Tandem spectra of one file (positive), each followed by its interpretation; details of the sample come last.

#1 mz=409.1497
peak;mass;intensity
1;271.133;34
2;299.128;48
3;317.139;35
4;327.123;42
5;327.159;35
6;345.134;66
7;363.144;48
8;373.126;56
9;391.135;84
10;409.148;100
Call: Formula: undetermined. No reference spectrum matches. RT = 281 s

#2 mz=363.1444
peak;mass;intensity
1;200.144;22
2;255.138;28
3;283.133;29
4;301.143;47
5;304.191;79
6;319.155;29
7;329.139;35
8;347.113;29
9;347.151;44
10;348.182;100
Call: Formula: undetermined. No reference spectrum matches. RT = 288 s

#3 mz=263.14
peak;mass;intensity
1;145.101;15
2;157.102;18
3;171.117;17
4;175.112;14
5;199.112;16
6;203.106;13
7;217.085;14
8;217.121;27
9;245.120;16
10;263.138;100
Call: Fragments with one fitting formula: 171.117 C13H15+. Formula: undetermined. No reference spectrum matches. RT = 275 s

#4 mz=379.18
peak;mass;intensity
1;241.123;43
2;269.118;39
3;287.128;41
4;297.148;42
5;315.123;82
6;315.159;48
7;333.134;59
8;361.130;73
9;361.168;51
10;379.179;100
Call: Formula: undetermined. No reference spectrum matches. RT = 271 s

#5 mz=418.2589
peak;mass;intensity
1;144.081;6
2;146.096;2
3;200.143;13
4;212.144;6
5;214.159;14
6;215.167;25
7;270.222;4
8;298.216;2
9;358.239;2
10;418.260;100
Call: Fragments with one fitting formula: 146.096 C10H12N+, 144.081 C10H10N+. Formula: undetermined. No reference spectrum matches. RT = 302 s

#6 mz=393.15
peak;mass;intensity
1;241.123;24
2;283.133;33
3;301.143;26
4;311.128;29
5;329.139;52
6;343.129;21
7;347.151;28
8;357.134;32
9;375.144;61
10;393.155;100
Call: Likely calcium adduct ion: CaC15H31NO6S+. RT = 271 s

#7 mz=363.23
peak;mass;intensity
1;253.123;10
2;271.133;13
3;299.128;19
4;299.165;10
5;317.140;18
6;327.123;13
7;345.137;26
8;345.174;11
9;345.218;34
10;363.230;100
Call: Formula: undetermined. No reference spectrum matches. RT = 268 s

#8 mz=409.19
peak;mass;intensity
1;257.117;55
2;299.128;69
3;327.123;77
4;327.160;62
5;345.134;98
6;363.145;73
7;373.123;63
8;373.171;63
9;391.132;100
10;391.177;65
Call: Likely calcium adduct ion: CaC17H36NO5Cl+. RT = 285 s

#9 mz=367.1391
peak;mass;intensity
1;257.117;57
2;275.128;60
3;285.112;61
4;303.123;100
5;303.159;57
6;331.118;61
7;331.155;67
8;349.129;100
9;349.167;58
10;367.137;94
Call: Formula: undetermined. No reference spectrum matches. RT = 287 s

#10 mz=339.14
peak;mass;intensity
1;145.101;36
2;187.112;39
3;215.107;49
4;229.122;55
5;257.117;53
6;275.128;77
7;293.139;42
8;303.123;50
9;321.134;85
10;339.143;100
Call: Likely calcium adduct ion: CaC17H28O2Cl+. RT = 273 s

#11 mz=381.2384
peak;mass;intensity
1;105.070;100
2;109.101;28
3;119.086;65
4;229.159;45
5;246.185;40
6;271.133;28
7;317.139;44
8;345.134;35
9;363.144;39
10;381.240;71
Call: Fragments with one fitting formula: 119.086 C9H11+, 109.101 C8H13+, 105.070 C8H9+. Formula: undetermined. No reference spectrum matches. RT = 313 s

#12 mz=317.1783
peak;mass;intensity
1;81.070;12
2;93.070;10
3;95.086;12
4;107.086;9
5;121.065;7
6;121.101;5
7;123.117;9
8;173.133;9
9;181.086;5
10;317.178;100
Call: Fragments with one fitting formula: 173.133 C13H17+, 123.117 C9H15+, 121.101 C9H13+, 107.086 C8H11+, 95.086 C7H11+, 93.070 C7H9+, 81.070 C6H9+. Formula: undetermined. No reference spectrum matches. RT = 291 s

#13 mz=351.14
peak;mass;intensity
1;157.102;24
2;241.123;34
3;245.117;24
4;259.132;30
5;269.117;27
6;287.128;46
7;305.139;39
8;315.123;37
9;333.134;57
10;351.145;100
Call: Formula: undetermined. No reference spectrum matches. RT = 278 s

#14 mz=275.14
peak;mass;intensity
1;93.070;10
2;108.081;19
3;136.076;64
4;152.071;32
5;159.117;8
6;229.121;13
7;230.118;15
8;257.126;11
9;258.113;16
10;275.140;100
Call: Fragments with one fitting formula: 152.071 C8H10NO2+, 136.076 C8H10NO+, 108.081 C7H10N+, 93.070 C7H9+. Formula: undetermined. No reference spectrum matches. RT = 313 s

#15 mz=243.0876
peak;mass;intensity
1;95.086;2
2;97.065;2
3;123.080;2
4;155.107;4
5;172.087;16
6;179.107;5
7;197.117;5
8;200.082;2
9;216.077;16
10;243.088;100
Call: Fragments with one fitting formula: 172.087 C10H10N3+, 155.107 C9H15O2+, 123.080 C8H11O+, 97.065 C6H9O+, 95.086 C7H11+. Formula: undetermined. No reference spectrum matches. RT = 315 s

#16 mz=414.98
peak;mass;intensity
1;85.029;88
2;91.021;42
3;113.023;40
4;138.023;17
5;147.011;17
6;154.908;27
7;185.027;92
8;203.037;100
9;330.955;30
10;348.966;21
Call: Fragments with one fitting formula: 113.023 C5H5O3+, 85.029 C4H5O2+. Formula: undetermined. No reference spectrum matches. RT = 268 s

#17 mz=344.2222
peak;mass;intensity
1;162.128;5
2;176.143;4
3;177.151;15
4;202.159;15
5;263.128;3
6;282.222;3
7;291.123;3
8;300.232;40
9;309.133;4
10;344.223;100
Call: Fragments with one fitting formula: 162.128 C11H16N+. Formula: undetermined. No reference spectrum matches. RT = 306 s

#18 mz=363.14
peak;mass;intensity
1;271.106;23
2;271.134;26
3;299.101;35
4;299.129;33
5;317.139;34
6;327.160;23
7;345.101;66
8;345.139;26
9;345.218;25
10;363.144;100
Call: Formula: undetermined. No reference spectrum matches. RT = 283 s

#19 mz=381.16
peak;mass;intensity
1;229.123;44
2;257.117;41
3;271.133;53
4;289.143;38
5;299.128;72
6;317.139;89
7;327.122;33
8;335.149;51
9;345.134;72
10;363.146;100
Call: Formula: undetermined. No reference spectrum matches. RT = 282 s

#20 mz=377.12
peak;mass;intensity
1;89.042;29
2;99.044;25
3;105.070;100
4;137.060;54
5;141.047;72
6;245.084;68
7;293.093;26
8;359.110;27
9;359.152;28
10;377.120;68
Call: Likely calcium adduct ion: CaC17H25N2O3S+. RT = 284 s

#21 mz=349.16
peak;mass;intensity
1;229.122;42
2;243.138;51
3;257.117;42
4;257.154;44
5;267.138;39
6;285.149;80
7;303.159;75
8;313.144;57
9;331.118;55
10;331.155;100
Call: Formula: undetermined. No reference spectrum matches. RT = 311 s

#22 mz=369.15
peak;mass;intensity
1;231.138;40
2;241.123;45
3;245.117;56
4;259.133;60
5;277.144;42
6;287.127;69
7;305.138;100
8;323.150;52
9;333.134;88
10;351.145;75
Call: Formula: undetermined. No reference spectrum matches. RT = 305 s

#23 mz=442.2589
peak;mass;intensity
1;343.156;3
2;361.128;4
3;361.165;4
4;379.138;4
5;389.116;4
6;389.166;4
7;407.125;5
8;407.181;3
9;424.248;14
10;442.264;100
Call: Formula: undetermined. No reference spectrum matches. RT = 274 s

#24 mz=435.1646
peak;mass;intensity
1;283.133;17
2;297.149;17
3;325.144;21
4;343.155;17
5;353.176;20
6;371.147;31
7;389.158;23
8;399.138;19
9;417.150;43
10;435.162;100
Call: Formula: undetermined. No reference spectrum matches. RT = 308 s

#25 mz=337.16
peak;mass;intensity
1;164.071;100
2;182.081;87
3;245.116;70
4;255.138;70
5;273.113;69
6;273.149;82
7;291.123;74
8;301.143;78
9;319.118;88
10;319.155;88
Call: Likely calcium adduct ion: CaC13H31NO4S+. RT = 297 s

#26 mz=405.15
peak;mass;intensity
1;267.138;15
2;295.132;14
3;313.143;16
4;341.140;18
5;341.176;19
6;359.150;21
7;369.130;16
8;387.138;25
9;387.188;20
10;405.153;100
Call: Likely metal adduct ion. RT = 307 s

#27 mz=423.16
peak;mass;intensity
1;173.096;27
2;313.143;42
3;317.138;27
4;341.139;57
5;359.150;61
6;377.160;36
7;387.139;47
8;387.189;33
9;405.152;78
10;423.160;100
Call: Likely calcium adduct ion: CaC16H33NO7S+. This scan alone may not settle the call. RT = 302 s

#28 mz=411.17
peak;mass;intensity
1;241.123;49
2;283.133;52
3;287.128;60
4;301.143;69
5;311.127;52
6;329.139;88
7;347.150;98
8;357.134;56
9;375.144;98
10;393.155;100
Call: Likely calcium adduct ion: CaC16H34NO6Cl+. This scan alone may not settle the call. RT = 293 s

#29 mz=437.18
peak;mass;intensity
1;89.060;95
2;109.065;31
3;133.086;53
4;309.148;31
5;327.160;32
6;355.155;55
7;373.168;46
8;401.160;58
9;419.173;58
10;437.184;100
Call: Fragments with one fitting formula: 109.065 C7H9O+, 89.060 C4H9O2+. Formula: undetermined. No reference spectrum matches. RT = 314 s

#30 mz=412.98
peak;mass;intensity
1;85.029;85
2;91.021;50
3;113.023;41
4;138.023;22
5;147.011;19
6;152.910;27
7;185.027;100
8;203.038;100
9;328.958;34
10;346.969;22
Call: Likely metal adduct ion. RT = 268 s

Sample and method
Source given for the study: environmental samples
Acquired on: Q Exactive
Study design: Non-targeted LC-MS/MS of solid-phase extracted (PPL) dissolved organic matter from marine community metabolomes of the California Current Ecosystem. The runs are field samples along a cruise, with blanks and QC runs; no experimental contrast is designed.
Latitude and longitude as deposited: 34.85 N, 121.49 W
Method: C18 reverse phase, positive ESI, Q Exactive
Material: seawater dissolved organic matter
Extract: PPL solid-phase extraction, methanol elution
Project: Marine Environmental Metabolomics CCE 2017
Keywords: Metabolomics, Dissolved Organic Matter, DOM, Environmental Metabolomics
